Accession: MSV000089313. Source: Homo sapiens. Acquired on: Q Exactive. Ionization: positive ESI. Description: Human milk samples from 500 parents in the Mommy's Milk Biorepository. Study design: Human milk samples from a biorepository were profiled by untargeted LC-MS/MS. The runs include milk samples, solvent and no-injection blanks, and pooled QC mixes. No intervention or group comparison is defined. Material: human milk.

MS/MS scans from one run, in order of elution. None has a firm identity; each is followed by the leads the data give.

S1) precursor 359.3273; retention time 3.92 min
240.232 <1.00> (C15H30NO+)
241.236 <0.21>
85.029 <0.19> (C4H5O2+)
233.113 <0.14>
145.050 <0.14>
163.060 <0.10>
127.039 <0.10> (C6H7O3+)
359.327 <0.09> (precursor)
91.039 <0.07> (C3H7O3+)
97.029 <0.05> (C5H5O2+)
Annotation?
Tentatively CCCCCCCCCCCC(=O)NCCC[N+](C)(C)CC(O)CO or a related isomer (C20H43N2O3, [M]+). Class: Fatty Acyls. This scan alone may not settle the call. Estimated probability 0.69.
Chance of each structure for C20H43N2O3 [M]+: CCCCCCCCCCCC(=O)NCCC[N+](C)(C)CC(O)CO 69%; something else 31%

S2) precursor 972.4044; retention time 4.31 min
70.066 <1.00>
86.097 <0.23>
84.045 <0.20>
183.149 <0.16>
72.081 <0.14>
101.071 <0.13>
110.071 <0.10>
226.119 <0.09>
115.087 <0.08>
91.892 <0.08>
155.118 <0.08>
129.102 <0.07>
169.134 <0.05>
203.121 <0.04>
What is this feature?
Fragments with one fitting formula: 155.118 C8H15N2O+, 129.102 C6H13N2O+, 115.087 C5H11N2O+, 110.071 C5H8N3+, 101.071 C4H9N2O+, 86.097 C5H12N+, 84.045 C4H6NO+, 72.081 C4H10N+, 70.066 C4H8N+. Often a marker: 86.097 (leucine or isoleucine immonium), 84.045 (glutamate or glutamine fragment), 70.066 (proline immonium); isomers are possible. No confident formula. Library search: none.

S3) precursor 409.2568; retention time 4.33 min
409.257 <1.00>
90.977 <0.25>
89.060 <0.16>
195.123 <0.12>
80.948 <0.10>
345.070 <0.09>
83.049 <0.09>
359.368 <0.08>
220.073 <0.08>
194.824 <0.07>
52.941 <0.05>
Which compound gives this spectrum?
Fragments with one fitting formula: 89.060 C4H9O2+, 83.049 C5H7O+. Often a marker: 89.060 (polyethylene glycol unit); isomers are possible. No confident formula. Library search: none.

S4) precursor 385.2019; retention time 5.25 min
133.065 <1.00> (C9H9O+)
317.207 <0.13>
134.068 <0.10>
283.158 <0.07> (C12H27O5S+)
251.128 <0.05>
Annotation?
Tentative composition C18H34NaO5S+. This ion alone may not settle the call. Estimated probability 0.73.
